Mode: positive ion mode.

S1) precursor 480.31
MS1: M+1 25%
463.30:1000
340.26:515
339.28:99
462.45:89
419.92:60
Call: Ion C23H47NO7P+, likely [M+H]+ of C23H46NO7P; structure open. The call may need more than this one scan. Eluted at 87.0 min. Collision energy 35.

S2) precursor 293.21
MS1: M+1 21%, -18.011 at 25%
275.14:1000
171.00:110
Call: Tentative composition C18H29O3+. The call may need more than this one scan. Eluted at 87.0 min. Collision energy 35.

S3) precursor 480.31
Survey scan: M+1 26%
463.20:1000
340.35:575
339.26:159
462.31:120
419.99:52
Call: Tentative composition C23H47NO7P+. The call may need more than this one scan. Eluted at 87.0 min. Collision energy 35.

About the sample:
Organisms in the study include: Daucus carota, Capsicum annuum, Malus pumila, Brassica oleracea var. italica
Mass spectrometer: LTQ-FT (Thermo Fisher Scientific)
This injection: organism: Brassica rapa var. pekinensis; tissue: shoot; isolate: KDRI2022_SE62_KP005
Dataset: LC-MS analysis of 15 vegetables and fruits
